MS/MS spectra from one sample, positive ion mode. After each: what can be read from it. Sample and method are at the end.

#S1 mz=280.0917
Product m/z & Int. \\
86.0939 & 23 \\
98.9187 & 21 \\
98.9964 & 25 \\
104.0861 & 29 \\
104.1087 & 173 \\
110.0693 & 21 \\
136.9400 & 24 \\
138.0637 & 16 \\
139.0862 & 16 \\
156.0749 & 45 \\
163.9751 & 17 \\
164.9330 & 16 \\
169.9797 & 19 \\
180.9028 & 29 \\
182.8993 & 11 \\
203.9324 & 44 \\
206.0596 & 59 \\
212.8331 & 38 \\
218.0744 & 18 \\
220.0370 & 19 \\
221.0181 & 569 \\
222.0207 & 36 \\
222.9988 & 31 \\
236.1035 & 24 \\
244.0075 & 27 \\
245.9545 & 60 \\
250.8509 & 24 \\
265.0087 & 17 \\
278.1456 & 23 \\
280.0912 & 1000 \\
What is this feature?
Tentatively Glycero-3-phosphocholine, C[N+](C)(C)CCOP(=O)([O-])OCC(O)CO (C8H20NO6P, [M+Na]+). Class: Glycerophospholipids. Estimated probability 0.58. Retention time: 16 s.
Structure candidates for C8H20NO6P [M+Na]+, most likely first: 58% Glycero-3-phosphocholine, C[N+](C)(C)CCOP(=O)([O-])OCC(O)CO; 10% beta-glycerylphosphocholine, C[N+](C)(C)CCOP(=O)([O-])OC(CO)CO; 32% other
Peaks: 221.0181: C5H11NaO6P+ (C3H9N lost); 280.0912: C8H20NNaO6P+ precursor

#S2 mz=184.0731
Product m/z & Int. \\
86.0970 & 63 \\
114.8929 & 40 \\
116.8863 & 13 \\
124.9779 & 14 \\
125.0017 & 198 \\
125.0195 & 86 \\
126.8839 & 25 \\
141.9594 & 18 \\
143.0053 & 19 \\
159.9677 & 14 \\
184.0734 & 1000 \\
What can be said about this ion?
Composition C5H15NO4P+; not identified further. This ion alone may not settle the call. Retention time: 16 s.

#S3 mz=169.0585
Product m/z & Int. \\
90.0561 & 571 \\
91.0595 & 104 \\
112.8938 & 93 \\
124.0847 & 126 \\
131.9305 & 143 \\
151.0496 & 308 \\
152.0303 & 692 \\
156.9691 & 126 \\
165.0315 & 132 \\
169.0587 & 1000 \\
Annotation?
Tentative composition C5H10N2NaO3+. This ion alone may not settle the call. Retention time: 16 s.

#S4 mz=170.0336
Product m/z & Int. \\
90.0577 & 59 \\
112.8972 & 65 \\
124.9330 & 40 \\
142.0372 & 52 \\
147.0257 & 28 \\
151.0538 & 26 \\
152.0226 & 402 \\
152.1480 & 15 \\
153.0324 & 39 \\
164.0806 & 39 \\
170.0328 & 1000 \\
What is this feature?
Precursor loses H2O to 152.0226, CO to 142.0372. No confident formula. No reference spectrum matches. Retention time: 17 s.

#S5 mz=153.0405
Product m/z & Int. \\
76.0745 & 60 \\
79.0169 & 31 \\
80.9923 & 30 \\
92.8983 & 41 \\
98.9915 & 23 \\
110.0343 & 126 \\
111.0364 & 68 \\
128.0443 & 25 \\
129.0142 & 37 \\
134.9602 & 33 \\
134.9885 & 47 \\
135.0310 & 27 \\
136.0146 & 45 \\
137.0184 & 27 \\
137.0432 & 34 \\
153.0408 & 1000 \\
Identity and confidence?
Ion C5H5N4O2+, likely [M+H]+ of C5H4N4O2; structure open. Retention time: 32 s.

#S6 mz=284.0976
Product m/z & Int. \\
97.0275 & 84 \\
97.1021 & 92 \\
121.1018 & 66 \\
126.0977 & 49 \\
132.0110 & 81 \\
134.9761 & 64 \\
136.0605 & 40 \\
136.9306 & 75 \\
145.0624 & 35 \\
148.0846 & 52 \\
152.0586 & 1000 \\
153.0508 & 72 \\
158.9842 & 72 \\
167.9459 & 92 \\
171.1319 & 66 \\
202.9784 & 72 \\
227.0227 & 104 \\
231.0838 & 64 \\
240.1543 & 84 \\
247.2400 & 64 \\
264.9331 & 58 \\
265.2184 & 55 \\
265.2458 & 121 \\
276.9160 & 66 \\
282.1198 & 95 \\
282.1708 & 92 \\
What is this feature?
Tentative composition C10H14N5O5+. A better scan would help confirm this. Estimated probability 0.87. Retention time: 44 s.
Peaks: 97.0275: C5H5O2+; 152.0586: C7H8N2O2+•; 153.0508: C3H9N2O5+

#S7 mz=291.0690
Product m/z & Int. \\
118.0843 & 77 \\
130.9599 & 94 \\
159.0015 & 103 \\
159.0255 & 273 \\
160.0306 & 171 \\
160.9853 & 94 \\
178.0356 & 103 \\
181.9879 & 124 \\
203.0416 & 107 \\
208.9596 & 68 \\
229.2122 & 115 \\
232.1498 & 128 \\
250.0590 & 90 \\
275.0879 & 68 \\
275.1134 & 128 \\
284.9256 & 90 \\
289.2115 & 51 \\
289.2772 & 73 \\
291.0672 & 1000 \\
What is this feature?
Composition C10H12N4NaO5+; not identified further. This ion alone may not settle the call. Retention time: 49 s.

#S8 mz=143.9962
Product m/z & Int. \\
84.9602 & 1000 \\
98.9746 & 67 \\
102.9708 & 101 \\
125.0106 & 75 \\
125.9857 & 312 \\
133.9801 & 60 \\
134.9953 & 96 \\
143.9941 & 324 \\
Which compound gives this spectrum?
Likely inorganic or metal-containing ion. Estimated probability 0.80. Retention time: 64 s.

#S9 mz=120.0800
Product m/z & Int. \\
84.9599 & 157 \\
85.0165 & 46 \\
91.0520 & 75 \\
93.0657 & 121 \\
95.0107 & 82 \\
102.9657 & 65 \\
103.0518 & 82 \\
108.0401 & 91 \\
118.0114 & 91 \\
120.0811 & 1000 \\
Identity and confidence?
Tentative composition C8H10N+. Retention time: 78 s.

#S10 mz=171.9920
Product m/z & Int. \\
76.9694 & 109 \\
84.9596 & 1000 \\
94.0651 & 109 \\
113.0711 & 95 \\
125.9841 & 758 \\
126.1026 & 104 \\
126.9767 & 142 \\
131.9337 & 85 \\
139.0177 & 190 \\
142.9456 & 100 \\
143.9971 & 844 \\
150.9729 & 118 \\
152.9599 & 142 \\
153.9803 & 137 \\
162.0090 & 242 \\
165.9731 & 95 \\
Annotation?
Precursor loses H2O to 153.9803, CO to 143.9971. No confident formula. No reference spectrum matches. Retention time: 82 s.

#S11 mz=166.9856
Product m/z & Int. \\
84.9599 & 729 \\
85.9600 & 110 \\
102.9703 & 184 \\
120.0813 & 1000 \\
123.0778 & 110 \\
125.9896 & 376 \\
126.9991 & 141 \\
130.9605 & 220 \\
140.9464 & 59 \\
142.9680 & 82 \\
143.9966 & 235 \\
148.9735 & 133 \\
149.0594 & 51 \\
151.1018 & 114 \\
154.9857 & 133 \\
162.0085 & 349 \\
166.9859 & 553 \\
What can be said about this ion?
Likely inorganic or metal-containing ion. Estimated probability 0.80. Retention time: 86 s.

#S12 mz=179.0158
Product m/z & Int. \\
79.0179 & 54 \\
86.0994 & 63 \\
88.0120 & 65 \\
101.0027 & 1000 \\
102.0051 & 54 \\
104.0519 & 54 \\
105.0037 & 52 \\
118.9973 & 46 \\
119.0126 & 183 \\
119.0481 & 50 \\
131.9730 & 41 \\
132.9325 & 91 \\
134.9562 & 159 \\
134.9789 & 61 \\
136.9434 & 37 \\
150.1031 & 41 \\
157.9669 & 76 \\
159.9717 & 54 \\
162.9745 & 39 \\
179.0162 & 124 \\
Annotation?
Tentative composition C4H12NaO2S2+. This ion alone may not settle the call. Estimated probability 0.88. Retention time: 94 s.
Peaks: 101.0027: C2H6NaOS+ (C2H6OS lost); 118.9973: C4H7S2+ (H5NaO2 lost); 179.0162: C4H12NaO2S2+ precursor

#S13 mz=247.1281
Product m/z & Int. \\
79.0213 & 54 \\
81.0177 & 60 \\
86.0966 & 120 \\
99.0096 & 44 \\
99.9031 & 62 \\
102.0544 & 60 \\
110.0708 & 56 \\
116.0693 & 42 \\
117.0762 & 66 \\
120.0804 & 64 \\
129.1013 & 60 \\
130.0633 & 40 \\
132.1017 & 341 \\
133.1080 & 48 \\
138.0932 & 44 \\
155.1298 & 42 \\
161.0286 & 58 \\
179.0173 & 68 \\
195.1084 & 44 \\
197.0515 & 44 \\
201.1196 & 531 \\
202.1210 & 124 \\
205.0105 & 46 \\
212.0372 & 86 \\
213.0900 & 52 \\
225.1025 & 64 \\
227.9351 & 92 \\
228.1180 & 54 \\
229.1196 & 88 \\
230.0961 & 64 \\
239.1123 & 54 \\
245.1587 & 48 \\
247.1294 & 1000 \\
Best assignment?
Tentative composition C10H19N2O5+. Retention time: 102 s.

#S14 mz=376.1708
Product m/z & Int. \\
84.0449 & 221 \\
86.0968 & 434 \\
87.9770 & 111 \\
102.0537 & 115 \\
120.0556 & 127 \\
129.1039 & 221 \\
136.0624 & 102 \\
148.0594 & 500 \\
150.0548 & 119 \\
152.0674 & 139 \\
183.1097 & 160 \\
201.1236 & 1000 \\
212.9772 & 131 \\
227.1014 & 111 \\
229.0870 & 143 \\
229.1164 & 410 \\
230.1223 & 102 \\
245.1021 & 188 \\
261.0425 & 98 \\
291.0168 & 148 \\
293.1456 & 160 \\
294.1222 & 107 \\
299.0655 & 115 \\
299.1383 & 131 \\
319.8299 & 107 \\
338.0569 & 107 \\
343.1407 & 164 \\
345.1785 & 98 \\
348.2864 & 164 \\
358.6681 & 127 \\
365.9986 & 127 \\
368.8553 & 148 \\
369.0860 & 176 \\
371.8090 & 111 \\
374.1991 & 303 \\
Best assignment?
Small ions: 102.0537 C4H8NO2+, 86.0968 C5H12N+, 84.0449 C4H6NO+. Often a marker: 86.0968 (leucine or isoleucine immonium), 84.0449 (glutamate or glutamine fragment); isomers are possible. No confident formula. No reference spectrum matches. Retention time: 106 s.

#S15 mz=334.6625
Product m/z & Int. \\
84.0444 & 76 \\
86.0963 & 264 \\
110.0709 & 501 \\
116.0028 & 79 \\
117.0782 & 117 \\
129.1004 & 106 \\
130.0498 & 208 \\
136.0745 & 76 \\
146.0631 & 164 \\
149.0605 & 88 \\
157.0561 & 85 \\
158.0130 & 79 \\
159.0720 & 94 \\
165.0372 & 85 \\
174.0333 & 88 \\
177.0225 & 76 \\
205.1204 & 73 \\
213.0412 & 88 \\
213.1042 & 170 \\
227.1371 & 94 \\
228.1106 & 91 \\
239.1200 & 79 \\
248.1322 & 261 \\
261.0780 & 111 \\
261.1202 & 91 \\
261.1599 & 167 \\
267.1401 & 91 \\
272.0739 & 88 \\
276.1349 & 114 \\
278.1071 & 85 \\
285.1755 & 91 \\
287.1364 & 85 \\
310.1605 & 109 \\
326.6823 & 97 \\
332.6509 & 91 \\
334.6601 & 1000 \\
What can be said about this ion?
Small ions: 130.0498 C5H8NO3+, 86.0963 C5H12N+, 84.0444 C4H6NO+. Often a marker: 86.0963 (leucine or isoleucine immonium), 84.0444 (glutamate or glutamine fragment); isomers are possible. No confident formula. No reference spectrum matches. Retention time: 107 s.

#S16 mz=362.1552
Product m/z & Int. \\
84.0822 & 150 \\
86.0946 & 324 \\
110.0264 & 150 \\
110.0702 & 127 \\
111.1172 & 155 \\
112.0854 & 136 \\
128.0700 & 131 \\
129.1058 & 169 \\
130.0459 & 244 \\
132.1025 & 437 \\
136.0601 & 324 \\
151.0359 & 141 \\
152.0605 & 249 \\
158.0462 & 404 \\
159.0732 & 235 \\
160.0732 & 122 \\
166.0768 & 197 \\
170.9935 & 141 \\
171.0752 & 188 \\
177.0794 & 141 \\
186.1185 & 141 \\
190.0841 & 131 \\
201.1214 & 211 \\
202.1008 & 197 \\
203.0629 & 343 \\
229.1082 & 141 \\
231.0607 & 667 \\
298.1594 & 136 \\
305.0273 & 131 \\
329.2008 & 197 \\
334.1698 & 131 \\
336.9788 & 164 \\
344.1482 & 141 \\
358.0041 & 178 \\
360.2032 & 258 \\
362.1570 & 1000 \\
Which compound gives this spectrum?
Small ions: 132.1025 C6H14NO2+, 111.1172 C8H15+. No confident formula. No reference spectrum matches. Retention time: 108 s.

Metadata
Species: Mus musculus
Instrument: Bruker impact HD (Q-TOF)
Study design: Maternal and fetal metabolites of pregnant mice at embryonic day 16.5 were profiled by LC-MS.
Time: embryonic day 16.5
Dataset: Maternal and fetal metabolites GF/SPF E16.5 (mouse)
Tags: Fetomaternal, Germ-Free, Pregnancy, Microbiome
MassIVE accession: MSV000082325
